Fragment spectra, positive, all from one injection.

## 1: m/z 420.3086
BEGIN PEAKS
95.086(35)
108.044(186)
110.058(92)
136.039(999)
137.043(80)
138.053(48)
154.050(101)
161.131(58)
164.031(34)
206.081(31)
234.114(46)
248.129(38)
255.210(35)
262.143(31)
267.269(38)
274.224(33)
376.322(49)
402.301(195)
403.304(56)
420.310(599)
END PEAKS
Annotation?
C25H42NO4+; most likely C25H41NO4 as [M+H]+. No structure assigned. This scan alone may not settle the call. RT 12.6 min.
Peak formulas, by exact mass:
420.310 = C25H42NO4+ precursor
161.131 = C12H17+
154.050 = C7H8NO3+
138.053 = C7H8NO2+
136.039 = C7H6NO2+
108.044 = C6H6NO+

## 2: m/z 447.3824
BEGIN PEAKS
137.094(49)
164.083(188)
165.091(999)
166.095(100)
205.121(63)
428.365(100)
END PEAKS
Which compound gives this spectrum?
Tentatively Cc1c(C)c2c(c(C)c1O)CCC(C)(CCCC(C)CC(O)CC(C)CCCC(C)C)O2 or a related isomer (C29H50O3, [M+H]+). RT 13.3 min.
Peak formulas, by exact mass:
205.121 = C13H17O2+
165.091 = C10H13O2+
164.083 = C10H12O2+•
Possible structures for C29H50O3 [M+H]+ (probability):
30% 13-hydroxy-alpha-tocopherol, Cc1c(C)c2c(c(C)c1O)CCC(C)(CCCC(C)CCCC(C)CCCC(C)CO)O2
11% Cc1c(C)c2c(c(C)c1O)CCC(C)(CCCC(C)CC(O)CC(C)CCCC(C)C)O2
6% Cc1c(C)c2c(c(C)c1O)CCC(C)(CCCC(C)CCCC(C)CCCC(C)(C)O)O2
3% Tocopherylquinone, CC1=C(C)C(=O)C(CCC(C)(O)CCCC(C)CCCC(C)CCCC(C)C)=C(C)C1=O
50% none of these

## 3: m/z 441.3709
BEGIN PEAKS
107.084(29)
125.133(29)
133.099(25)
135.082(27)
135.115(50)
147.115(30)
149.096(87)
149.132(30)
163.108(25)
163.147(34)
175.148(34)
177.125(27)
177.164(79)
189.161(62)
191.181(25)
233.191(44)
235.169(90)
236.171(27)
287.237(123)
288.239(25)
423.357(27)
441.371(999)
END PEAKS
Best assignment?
C30H49O2+; most likely C30H48O2 as [M+H]+. No structure assigned. RT 13.3 min.

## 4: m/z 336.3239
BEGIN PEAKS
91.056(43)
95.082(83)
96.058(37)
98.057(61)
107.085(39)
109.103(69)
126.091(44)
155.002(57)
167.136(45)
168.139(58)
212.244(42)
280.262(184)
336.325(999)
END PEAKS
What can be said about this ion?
The ion is C22H42NO+. This scan alone may not settle the call. RT 13.2 min.

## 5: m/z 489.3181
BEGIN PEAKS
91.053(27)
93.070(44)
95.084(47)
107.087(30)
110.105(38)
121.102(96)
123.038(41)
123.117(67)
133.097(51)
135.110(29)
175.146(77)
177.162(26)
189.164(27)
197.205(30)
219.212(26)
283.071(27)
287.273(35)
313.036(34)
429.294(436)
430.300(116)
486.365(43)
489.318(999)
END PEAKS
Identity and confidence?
Ion formula probably C27H46NaO6+. This scan alone may not settle the call. RT 13.3 min.
Peak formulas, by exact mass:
489.318 = C27H46NaO6+ precursor
429.294 = C25H42NaO4+ loss of C2H4O2
287.273 = C21H35+
177.162 = C13H21+
123.117 = C9H15+
93.070 = C7H9+
91.053 = C7H7+

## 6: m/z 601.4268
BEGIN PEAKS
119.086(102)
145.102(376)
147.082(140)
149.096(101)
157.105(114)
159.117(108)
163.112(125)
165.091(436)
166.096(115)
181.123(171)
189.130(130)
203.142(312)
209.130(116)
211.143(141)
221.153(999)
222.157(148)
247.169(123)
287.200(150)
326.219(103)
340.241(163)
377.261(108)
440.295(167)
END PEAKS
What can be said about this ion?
By mass alone: 163.112 C11H15O+, 159.117 C12H15+, 149.096 C10H13O+. RT 13.3 min.

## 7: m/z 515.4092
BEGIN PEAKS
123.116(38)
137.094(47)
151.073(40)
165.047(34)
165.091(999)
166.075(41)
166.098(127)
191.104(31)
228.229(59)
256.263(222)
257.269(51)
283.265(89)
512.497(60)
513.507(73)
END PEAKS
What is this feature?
Ion formula probably C33H55O4+. This scan alone may not settle the call. RT 12.8 min.
Peak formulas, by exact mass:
166.098 = C10H14O2+•
165.091 = C10H13O2+

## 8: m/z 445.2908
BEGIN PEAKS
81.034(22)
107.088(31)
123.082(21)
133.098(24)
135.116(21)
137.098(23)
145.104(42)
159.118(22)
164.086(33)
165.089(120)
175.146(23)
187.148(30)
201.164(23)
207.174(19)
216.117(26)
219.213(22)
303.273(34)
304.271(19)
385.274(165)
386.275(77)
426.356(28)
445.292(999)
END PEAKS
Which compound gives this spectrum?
Ion formula probably C25H42NaO5+. RT 12.5 min.

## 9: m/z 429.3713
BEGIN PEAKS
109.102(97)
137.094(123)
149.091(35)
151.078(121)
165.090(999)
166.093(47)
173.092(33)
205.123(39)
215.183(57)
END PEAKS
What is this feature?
Ion formula probably C29H49O2+. This scan alone may not settle the call. RT 13.1 min.
Peak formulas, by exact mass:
165.090 = C10H13O2+

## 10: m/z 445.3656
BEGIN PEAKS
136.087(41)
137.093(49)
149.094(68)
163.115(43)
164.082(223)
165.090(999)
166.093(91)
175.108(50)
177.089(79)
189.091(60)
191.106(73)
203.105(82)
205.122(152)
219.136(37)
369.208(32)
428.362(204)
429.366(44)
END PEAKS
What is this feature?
The ion is C29H49O3+. Likely class: Prenol lipids. This scan alone may not settle the call. RT 13.2 min.
Peak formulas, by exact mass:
428.362 = C29H48O2+•
205.122 = C13H17O2+
191.106 = C12H15O2+
189.091 = C12H13O2+
165.090 = C10H13O2+
164.082 = C10H12O2+•

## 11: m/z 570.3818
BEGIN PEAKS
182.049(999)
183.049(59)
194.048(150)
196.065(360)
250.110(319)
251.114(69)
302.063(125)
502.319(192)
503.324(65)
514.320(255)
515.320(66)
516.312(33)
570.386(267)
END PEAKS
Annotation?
Neutral losses: C4H8 to 514.320, C5H8 to 502.319. RT 13.3 min.

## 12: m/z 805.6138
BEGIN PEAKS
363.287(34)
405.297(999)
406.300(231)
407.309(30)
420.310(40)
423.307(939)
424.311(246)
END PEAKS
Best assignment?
Ion formula probably C46H86NaO9+. Another ion of the same compound would help confirm this. RT 12.7 min.

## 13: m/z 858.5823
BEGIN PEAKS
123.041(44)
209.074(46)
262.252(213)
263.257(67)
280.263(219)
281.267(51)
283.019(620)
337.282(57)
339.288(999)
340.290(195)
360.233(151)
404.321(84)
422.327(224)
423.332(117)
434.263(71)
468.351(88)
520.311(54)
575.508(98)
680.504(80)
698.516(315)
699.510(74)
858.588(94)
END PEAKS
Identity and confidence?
Tentatively CCCCCCCCC=CCCCCCCCC(=O)OCC(COP(=O)(O)OCCNC(=O)CCCC(=O)O)OC(=O)CCCCCCCC=CCCCCCCCC or a related isomer (C46H84NO11P, [M+H]+). This scan alone may not settle the call. RT 13.2 min.
Peak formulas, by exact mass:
858.588 = C46H85NO11P+ precursor
699.510 = C43H72O5P+
468.351 = C23H50NO8+
434.263 = C21H41NO6P+
423.332 = C22H47O7+
339.288 = C21H39O3+
283.019 = C8H12O9P+
280.263 = C18H34NO+
262.252 = C18H32N+
Possible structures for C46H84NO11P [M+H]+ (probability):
56% CCCCCCCCC=CCCCCCCCC(=O)OCC(COP(=O)(O)OCCNC(=O)CCCC(=O)O)OC(=O)CCCCCCCC=CCCCCCCCC
44% none of these

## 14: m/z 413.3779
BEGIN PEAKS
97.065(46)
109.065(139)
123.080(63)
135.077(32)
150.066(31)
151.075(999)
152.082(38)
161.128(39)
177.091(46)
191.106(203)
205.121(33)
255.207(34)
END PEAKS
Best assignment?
By mass alone: 151.075 C9H11O2+, 123.080 C8H11O+, 109.065 C7H9O+. RT 12.6 min.

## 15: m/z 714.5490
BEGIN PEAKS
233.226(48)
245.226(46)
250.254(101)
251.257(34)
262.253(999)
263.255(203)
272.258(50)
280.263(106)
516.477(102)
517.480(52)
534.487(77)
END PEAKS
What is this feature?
C40H76NO9+; most likely C40H75NO9 as [M+H]+. No structure assigned. Likely class: Sphingolipids. RT 13.4 min.
Peak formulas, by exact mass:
534.487 = C34H64NO3+
517.480 = C31H65O5+
516.477 = C34H62NO2+
280.263 = C18H34NO+
272.258 = C16H34NO2+
262.253 = C18H32N+
233.226 = C17H29+

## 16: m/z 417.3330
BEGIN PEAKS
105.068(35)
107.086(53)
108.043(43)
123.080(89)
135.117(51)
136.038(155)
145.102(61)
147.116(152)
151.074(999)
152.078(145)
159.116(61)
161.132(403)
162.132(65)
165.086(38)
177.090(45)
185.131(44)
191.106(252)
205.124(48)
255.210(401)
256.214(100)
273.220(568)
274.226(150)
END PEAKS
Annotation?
By mass alone: 161.132 C12H17+, 159.116 C12H15+, 147.116 C11H15+, 135.117 C10H15+, 123.080 C8H11O+. Candidate ion formulas, none certain: C27H45O3+ (score 0.25, explains 66%). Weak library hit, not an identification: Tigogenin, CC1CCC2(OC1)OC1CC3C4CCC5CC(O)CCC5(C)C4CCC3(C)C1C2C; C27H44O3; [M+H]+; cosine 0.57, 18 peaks. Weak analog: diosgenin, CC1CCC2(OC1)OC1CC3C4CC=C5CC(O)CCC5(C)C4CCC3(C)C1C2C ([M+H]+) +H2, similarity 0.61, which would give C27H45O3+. RT 12.6 min.

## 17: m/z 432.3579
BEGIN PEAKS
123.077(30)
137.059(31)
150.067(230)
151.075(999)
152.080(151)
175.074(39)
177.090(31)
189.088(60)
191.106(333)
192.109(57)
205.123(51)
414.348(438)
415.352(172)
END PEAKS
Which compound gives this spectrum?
Neutral losses: H2O to 414.348. Candidate ion formulas, none certain: C24H51NO3P+ (score 0.33, explains 57%). RT 12.5 min.

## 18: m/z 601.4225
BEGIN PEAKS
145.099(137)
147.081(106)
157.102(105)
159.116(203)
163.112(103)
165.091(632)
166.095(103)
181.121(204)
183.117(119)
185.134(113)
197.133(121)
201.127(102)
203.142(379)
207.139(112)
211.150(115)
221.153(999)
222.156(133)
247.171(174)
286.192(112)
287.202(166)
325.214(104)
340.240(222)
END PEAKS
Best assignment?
The ion is C40H57O4+. This scan alone may not settle the call. RT 12.9 min.
Peak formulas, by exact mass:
325.214 = C22H29O2+
286.192 = C19H26O2+•
221.153 = C14H21O2+
203.142 = C14H19O+
201.127 = C14H17O+
181.121 = C11H17O2+
165.091 = C10H13O2+
159.116 = C12H15+

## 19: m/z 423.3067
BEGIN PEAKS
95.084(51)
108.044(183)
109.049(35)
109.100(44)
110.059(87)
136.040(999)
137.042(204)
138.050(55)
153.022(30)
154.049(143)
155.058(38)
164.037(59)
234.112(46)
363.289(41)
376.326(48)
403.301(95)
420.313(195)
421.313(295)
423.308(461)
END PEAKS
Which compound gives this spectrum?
By mass alone: 154.049 C7H8NO3+, 108.044 C6H6NO+. RT 12.7 min.

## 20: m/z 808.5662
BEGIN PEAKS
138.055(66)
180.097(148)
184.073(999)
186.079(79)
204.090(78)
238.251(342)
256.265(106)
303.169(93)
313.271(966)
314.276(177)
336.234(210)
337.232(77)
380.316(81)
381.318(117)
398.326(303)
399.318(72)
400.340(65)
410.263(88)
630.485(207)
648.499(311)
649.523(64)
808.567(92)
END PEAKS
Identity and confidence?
C42H83NO11P+; most likely C42H82NO11P as [M+H]+. No structure assigned. RT 13.3 min.
Peak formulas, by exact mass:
808.567 = C42H83NO11P+ precursor
630.485 = C35H69NO6P+
410.263 = C19H41NO6P+
400.340 = C23H46NO4+
398.326 = C23H44NO4+
313.271 = C19H37O3+
238.251 = C16H32N+
184.073 = C5H15NO4P+
138.055 = C7H8NO2+
Possible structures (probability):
40% CCCCCCCCCCCCCCCC(=O)OCC(COP(=O)([O-])OCC[N+](C)(C)C)OC(=O)CCCCCCCC1OOC(CCCCCCCC)O1 as [M+H]+
3% CCCCCCCCCCCCCCCC(=O)OCC(COP(=O)(O)OCC[N+](C)(C)C)OC(=O)CCCCCCCC1OOOC1CCCCCCCC as [M]+
57% none of these

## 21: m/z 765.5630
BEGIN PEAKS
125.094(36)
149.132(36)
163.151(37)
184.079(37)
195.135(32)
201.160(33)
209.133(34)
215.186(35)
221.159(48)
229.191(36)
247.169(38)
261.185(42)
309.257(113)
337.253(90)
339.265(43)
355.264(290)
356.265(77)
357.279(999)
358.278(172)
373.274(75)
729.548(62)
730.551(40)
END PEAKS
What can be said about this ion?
Ion formula probably C48H77O7+. This scan alone may not settle the call. RT 13.1 min.

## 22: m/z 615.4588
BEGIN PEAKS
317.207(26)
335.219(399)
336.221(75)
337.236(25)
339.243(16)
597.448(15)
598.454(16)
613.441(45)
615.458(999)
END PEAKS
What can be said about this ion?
Ion formula probably C36H64NaO6+. RT 13.0 min.
Peak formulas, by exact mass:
615.458 = C36H64NaO6+ precursor
337.236 = C20H33O4+
317.207 = C18H30NaO3+

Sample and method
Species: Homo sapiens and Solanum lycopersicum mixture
Acquired on: maXis
Run details: extract: 70/30 methanol/water, SPE Oasis HLB; serum percent: 0; material: mixture of human serum (NIST SRM 1950), human fecal extracts and tomato seedling extract
Dataset: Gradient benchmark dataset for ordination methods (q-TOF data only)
